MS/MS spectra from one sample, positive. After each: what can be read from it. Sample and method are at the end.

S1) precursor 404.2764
404.2770:100[precursor] 344.2552:17[C20H35NNaO2+ (C2H4O2 lost)] 146.0809:12[C6H12NO3+] 86.0598:7[C4H8NO+] 306.2788:3[C20H36NO+ (C2H3NaO3 lost)] 95.0853:3[C7H11+] 88.0755:3[C4H10NO+] 123.1166:3[C9H15+] 386.3243:3 368.1898:3 367.1875:3 81.0697:3[C6H9+] 386.2002:2 385.1975:2
Best ion formula, uncertain: C22H39NNaO4+. This ion alone may not settle the call. (p = 0.69). Eluted at 6.3 min.

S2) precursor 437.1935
69.0699:100[C5H9+] 437.1943:74[precursor] 107.0490:46[C7H7O+] 163.1114:31[C11H15O+] 121.0646:20[C8H9O+] 275.0908:12[C15H15O5+] 93.0698:11[C7H9+] 107.0854:8[C8H11+] 95.0490:7[C6H7O+] 365.1736:7[C23H25O4+ (C3H4O2 lost)] 121.1010:7[C9H13+] 79.0541:6[C6H7+] 145.1010:5[C11H13+] 394.1885:5
Best ion formula, uncertain: C26H29O6+. (p = 0.56). Eluted at 6.3 min.

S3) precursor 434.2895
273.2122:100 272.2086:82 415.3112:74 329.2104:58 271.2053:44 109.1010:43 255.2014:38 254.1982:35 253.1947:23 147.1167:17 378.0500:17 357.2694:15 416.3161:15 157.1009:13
Ion formula C25H40NO5+; adduct and structure open. This scan alone may not settle the call. Eluted at 6.3 min.

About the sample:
Organism or sample type: Alternaria
Instrument: Q Exactive
Study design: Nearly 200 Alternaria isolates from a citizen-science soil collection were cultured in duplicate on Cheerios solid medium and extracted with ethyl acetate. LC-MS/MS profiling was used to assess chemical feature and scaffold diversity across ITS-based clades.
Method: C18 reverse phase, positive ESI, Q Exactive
Material: fungal culture extract
Time: 3 weeks
Extract: ethyl acetate
Data set: Chemical and Genetic Fungal Diversity
Tags: LCMS, ALTERNARIA
